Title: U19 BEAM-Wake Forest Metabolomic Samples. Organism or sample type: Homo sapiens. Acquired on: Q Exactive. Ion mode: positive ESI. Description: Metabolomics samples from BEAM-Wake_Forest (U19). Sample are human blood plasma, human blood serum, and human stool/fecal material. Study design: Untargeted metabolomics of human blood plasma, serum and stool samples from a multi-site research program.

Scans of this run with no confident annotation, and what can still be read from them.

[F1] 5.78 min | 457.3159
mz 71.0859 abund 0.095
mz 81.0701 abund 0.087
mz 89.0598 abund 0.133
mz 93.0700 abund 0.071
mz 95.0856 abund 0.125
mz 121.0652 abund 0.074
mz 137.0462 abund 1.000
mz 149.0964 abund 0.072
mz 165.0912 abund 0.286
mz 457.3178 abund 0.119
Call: Low-mass fragments fit 165.0912 C10H13O2+, 149.0964 C10H13O+, 137.0462 C5H5N4O+, 121.0652 C8H9O+, 95.0856 C7H11+, 93.0700 C7H9+, 89.0598 C4H9O2+, 81.0701 C6H9+, 71.0859 C5H11+.

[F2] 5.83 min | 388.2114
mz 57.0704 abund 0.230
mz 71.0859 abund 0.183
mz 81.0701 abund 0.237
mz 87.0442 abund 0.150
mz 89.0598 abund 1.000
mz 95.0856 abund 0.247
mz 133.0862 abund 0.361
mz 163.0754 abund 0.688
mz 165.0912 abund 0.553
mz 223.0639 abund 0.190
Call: Ion formula probably C22H30NO5+.
Fragment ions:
  m/z 165.0912 C10H13O2+
  m/z 163.0754 C10H11O2+
  m/z 95.0856 C7H11+
  m/z 87.0442 C4H7O2+
  m/z 81.0701 C6H9+
  m/z 71.0859 C5H11+
  m/z 57.0704 C4H9+

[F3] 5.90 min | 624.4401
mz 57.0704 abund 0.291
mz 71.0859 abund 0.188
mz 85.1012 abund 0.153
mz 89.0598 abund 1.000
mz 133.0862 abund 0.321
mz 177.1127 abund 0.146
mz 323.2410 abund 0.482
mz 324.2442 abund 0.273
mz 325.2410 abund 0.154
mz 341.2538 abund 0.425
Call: Low-mass fragments fit 133.0862 C6H13O3+, 89.0598 C4H9O2+, 85.1012 C6H13+, 71.0859 C5H11+, 57.0704 C4H9+.

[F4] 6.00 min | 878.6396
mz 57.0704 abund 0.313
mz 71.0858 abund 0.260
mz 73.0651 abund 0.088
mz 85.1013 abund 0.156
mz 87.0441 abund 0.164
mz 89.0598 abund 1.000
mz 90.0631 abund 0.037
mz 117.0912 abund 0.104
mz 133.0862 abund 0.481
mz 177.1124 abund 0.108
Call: [M+NH4]+ of C43H88O16; a weak lead is CCCCCCCCCCCCCOCCOCCOCCOCCOCCOCCOCCOCCOCCOCCOCCOCCOCCOCCOCCO or something close to it. Class: Organooxygen compounds.
Fragment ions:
  m/z 177.1124 C8H17O4+
  m/z 133.0862 C6H13O3+
  m/z 117.0912 C6H13O2+
  m/z 89.0598 C4H9O2+
  m/z 87.0441 C4H7O2+
  m/z 85.1013 C6H13+
  m/z 73.0651 C4H9O+
  m/z 71.0858 C5H11+
  m/z 57.0704 C4H9+
Chance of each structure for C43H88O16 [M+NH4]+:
  CCCCCCCCCCCCCOCCOCCOCCOCCOCCOCCOCCOCCOCCOCCOCCOCCOCCOCCOCCO 0.28
  CC(C)CCCCCCCCCCOCCOCCOCCOCCOCCOCCOCCOCCOCCOCCOCCOCCOCCOCCOCCO 0.07
  something else 0.65

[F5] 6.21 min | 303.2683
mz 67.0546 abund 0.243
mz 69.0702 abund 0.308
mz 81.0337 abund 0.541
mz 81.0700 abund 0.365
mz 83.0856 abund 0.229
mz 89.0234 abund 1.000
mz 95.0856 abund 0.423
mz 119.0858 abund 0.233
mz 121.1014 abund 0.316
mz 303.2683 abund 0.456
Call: Ion formula C21H35O+; adduct and structure open.
Fragment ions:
  m/z 303.2683 precursor
  m/z 121.1014 C9H13+
  m/z 119.0858 C9H11+
  m/z 95.0856 C7H11+
  m/z 83.0856 C6H11+
  m/z 81.0700 C6H9+
  m/z 81.0337 C5H5O+
  m/z 69.0702 C5H9+
  m/z 67.0546 C5H7+

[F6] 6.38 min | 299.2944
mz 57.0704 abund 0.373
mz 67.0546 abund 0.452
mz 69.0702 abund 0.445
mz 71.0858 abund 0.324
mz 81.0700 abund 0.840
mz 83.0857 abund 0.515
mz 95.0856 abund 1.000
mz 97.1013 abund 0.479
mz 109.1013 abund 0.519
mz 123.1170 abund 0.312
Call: Likely formula C19H38O2 ([M+H]+, ion C19H39O2+).
Fragment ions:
  m/z 123.1170 C9H15+
  m/z 109.1013 C8H13+
  m/z 97.1013 C7H13+
  m/z 95.0856 C7H11+
  m/z 83.0857 C6H11+
  m/z 81.0700 C6H9+
  m/z 71.0858 C5H11+
  m/z 69.0702 C5H9+
  m/z 67.0546 C5H7+
  m/z 57.0704 C4H9+
Chance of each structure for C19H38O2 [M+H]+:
  nonadec-10-ene-1,2-diol, CCCCCCCCC=CCCCCCCCC(O)CO 0.07
  10-hydroxynonadecan-2-one, CCCCCCCCCC(O)CCCCCCCC(C)=O 0.05
  something else 0.88

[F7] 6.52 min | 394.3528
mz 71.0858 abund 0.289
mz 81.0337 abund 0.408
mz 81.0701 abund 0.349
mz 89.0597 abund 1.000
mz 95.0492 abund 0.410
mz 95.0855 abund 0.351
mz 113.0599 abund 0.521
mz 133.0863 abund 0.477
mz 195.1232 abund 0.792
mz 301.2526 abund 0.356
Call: Likely formula C21H44O5 ([M+NH4]+, ion C21H48NO5+). Class: Organooxygen compounds. A better scan would help confirm this.
Fragment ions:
  m/z 195.1232 C8H19O5+
  m/z 113.0599 C6H9O2+
  m/z 95.0855 C7H11+
  m/z 95.0492 C6H7O+
  m/z 81.0701 C6H9+
  m/z 81.0337 C5H5O+
  m/z 71.0858 C5H11+
Chance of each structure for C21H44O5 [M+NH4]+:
  2-[2-[2-(2-tridecoxyethoxy)ethoxy]ethoxy]ethanol, CCCCCCCCCCCCCOCCOCCOCCOCCO 0.12
  2-[2-[2-(2-tridecan-7-yloxyethoxy)ethoxy]ethoxy]ethanol, CCCCCCC(CCCCCC)OCCOCCOCCOCCO 0.06
  CCCCCCCCCCCC(C)OCCOCCOCCOCCO (in silico) 0.04
  something else 0.78

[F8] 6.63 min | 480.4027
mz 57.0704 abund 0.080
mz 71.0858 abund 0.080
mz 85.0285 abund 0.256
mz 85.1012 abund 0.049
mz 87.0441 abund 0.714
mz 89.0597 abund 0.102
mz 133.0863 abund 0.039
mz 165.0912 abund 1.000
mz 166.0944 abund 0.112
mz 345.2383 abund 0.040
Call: Likely formula C29H50O4 ([M+NH4]+, ion C29H54NO4+). Class: Prenol lipids.
Fragment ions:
  m/z 165.0912 C10H13O2+
  m/z 87.0441 C4H7O2+
  m/z 85.1012 C6H13+
  m/z 85.0285 C4H5O2+
  m/z 71.0858 C5H11+
  m/z 57.0704 C4H9+
Chance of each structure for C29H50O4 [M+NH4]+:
  Cc1c(C)c2c(c(C)c1O)CCC(C)(CCCC(C)CCCC(C)(O)CCCC(C)(C)O)O2 0.12
  something else 0.88

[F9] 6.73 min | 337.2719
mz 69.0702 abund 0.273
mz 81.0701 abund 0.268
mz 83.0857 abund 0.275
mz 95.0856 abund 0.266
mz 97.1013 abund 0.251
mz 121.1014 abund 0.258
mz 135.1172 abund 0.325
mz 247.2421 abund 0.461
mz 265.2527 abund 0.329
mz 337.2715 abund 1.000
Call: Low-mass fragments fit 135.1172 C10H15+, 121.1014 C9H13+, 97.1013 C7H13+, 95.0856 C7H11+, 83.0857 C6H11+, 81.0701 C6H9+, 69.0702 C5H9+.

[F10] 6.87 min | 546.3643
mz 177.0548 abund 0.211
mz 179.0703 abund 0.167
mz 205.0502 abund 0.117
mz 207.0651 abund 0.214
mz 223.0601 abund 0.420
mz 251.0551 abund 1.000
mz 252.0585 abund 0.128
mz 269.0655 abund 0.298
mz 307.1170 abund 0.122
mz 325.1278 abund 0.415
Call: Likely formula C28H48O9 ([M+NH4]+, ion C28H52NO9+).
Fragment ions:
  m/z 269.0655 C12H13O7+
  m/z 251.0551 C12H11O6+
  m/z 223.0601 C11H11O5+
  m/z 207.0651 C11H11O4+
  m/z 205.0502 C11H9O4+
  m/z 179.0703 C10H11O3+
  m/z 177.0548 C10H9O3+

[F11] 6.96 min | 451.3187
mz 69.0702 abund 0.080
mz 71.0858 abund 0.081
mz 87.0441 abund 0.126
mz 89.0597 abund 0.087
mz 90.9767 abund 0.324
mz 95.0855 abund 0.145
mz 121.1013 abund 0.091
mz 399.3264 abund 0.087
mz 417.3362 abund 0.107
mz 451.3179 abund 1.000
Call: Low-mass fragments fit 121.1013 C9H13+, 95.0855 C7H11+, 89.0597 C4H9O2+, 87.0441 C4H7O2+, 71.0858 C5H11+, 69.0702 C5H9+.

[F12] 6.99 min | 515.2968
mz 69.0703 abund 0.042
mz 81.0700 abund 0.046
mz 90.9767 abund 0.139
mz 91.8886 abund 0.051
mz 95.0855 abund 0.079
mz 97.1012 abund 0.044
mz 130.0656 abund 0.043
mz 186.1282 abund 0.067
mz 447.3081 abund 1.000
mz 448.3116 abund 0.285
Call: Low-mass fragments fit 95.0855 C7H11+. Ranked ion formulas (unconfirmed): C25H43N2O9+, score 0.14.

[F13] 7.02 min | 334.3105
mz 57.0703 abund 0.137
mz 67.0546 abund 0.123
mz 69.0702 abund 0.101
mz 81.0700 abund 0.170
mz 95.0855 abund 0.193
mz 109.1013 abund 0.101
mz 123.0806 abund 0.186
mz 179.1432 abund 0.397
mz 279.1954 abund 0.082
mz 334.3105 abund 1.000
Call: Ion formula C22H40NO+; adduct and structure open. A better scan would help confirm this.
Fragment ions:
  m/z 334.3105 precursor
  m/z 179.1432 C12H19O+
  m/z 123.0806 C8H11O+
  m/z 109.1013 C8H13+
  m/z 95.0855 C7H11+
  m/z 81.0700 C6H9+
  m/z 69.0702 C5H9+
  m/z 67.0546 C5H7+
  m/z 57.0703 C4H9+

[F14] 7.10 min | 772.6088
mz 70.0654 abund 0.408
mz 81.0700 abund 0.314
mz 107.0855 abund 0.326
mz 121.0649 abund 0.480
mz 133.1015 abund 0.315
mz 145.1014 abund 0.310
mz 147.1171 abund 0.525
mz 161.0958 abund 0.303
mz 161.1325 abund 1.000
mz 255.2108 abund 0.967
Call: Low-mass fragments fit 161.1325 C12H17+, 147.1171 C11H15+, 145.1014 C11H13+, 133.1015 C10H13+, 121.0649 C8H9O+, 107.0855 C8H11+, 81.0700 C6H9+, 70.0654 C4H8N+.

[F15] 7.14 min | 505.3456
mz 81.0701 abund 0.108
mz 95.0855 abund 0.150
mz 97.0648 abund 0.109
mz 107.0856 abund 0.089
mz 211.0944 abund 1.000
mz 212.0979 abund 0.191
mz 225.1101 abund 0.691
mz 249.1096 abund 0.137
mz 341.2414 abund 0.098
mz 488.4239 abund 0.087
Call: Low-mass fragments fit 107.0856 C8H11+, 97.0648 C6H9O+, 95.0855 C7H11+, 81.0701 C6H9+.

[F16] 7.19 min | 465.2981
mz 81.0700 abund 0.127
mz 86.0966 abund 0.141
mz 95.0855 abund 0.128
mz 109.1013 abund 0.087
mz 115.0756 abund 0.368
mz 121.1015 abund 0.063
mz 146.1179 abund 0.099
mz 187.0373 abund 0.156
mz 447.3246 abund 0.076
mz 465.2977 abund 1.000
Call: Low-mass fragments fit 146.1179 C7H16NO2+, 121.1015 C9H13+, 115.0756 C6H11O2+, 109.1013 C8H13+, 95.0855 C7H11+, 86.0966 C5H12N+, 81.0700 C6H9+.

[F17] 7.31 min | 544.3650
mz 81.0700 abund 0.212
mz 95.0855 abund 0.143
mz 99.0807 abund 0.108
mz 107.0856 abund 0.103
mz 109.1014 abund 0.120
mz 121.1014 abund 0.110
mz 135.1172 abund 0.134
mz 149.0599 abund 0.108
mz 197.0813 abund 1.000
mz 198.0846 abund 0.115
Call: Low-mass fragments fit 135.1172 C10H15+, 121.1014 C9H13+, 109.1014 C8H13+, 107.0856 C8H11+, 99.0807 C6H11O+, 95.0855 C7H11+, 81.0700 C6H9+. Ranked ion formulas (unconfirmed): C32H50NO6+, score 0.24.

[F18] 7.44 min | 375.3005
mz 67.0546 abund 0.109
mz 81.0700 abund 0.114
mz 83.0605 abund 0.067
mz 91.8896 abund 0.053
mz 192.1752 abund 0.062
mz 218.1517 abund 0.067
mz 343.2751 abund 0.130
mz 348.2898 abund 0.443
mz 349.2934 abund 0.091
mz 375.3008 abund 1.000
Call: Ion formula probably C23H39N2O2+.
Fragment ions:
  m/z 375.3008 precursor
  m/z 348.2898 C22H38NO2+ (loss of HCN)
  m/z 343.2751 C22H35N2O+ (loss of CH4O)
  m/z 192.1752 C13H22N+
  m/z 83.0605 C4H7N2+
  m/z 81.0700 C6H9+
  m/z 67.0546 C5H7+

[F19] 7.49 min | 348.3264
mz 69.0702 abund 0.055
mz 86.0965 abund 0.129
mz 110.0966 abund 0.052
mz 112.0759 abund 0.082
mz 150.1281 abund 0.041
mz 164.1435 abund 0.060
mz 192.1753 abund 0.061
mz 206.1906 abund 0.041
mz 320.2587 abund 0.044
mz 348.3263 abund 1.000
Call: Ion formula probably C23H42NO+.
Fragment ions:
  m/z 348.3263 precursor
  m/z 206.1906 C14H24N+
  m/z 192.1753 C13H22N+
  m/z 164.1435 C11H18N+
  m/z 150.1281 C10H16N+
  m/z 112.0759 C6H10NO+
  m/z 110.0966 C7H12N+
  m/z 86.0965 C5H12N+
  m/z 69.0702 C5H9+

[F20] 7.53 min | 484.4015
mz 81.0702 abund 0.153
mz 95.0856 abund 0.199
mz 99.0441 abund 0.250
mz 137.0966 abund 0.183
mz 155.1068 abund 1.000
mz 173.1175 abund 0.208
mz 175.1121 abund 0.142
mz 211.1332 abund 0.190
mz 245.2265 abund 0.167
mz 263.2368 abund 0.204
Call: Low-mass fragments fit 173.1175 C9H17O3+, 155.1068 C9H15O2+, 137.0966 C9H13O+, 99.0441 C5H7O2+, 95.0856 C7H11+, 81.0702 C6H9+.

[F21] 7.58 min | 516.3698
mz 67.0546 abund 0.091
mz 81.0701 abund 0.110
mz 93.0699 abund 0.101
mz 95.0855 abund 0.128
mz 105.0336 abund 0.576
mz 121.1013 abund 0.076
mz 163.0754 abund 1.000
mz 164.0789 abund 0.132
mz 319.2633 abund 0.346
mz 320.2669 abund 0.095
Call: Low-mass fragments fit 121.1013 C9H13+, 95.0855 C7H11+, 93.0699 C7H9+, 81.0701 C6H9+, 67.0546 C5H7+. Ranked ion formulas (unconfirmed): C31H50NO5+, score 0.18.

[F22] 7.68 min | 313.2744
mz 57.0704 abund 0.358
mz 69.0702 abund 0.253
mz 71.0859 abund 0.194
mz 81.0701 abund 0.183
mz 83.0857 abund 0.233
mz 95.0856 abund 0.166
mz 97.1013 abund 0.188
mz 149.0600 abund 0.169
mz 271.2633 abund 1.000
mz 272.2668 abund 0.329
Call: Ion formula probably C19H37O3+.
Fragment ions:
  m/z 271.2633 C17H35O2+ (loss of C2H2O)
  m/z 97.1013 C7H13+
  m/z 95.0856 C7H11+
  m/z 83.0857 C6H11+
  m/z 81.0701 C6H9+
  m/z 71.0859 C5H11+
  m/z 69.0702 C5H9+
  m/z 57.0704 C4H9+

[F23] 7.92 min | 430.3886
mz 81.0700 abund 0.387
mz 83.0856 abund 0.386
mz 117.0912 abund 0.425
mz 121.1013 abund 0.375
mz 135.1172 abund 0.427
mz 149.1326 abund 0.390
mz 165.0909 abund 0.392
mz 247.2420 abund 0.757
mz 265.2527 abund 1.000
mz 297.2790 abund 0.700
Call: Ion formula probably C25H52NO4+. Another ion of the same compound would help confirm this.
Fragment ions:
  m/z 297.2790 C19H37O2+
  m/z 165.0909 C10H13O2+
  m/z 149.1326 C11H17+
  m/z 135.1172 C10H15+
  m/z 121.1013 C9H13+
  m/z 117.0912 C6H13O2+
  m/z 83.0856 C6H11+
  m/z 81.0700 C6H9+

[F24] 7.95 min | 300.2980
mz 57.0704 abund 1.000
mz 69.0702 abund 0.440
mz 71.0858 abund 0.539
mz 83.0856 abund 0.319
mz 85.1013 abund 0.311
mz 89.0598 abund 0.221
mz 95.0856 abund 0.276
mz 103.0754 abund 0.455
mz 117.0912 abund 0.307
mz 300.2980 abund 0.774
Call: Likely formula C19H38O2 ([M+H]+, ion C19H39O2+). The selected precursor is its M+1 isotope peak.

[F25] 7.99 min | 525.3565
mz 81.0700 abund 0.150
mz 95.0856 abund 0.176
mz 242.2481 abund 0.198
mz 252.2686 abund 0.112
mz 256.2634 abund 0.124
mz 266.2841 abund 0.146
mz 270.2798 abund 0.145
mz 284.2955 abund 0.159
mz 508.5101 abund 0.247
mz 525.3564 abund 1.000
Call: Ion formula probably C31H50NaO5+. Another ion of the same compound would help confirm this.

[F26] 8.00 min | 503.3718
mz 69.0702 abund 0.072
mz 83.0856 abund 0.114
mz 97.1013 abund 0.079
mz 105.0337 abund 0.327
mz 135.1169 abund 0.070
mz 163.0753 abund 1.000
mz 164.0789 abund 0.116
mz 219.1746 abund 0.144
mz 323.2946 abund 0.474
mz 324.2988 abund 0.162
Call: Ion formula probably C31H51O5+. Another ion of the same compound would help confirm this.
Fragment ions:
  m/z 323.2946 C21H39O2+
  m/z 219.1746 C15H23O+
  m/z 163.0753 C10H11O2+
  m/z 135.1169 C10H15+
  m/z 105.0337 C7H5O+
  m/z 97.1013 C7H13+
  m/z 83.0856 C6H11+
  m/z 69.0702 C5H9+

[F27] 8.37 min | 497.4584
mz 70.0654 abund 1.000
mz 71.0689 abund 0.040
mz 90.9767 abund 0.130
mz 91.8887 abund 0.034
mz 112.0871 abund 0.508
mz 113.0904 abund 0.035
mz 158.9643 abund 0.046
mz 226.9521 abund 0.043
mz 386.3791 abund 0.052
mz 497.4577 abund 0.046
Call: Low-mass fragments fit 112.0871 C5H10N3+, 70.0654 C4H8N+.
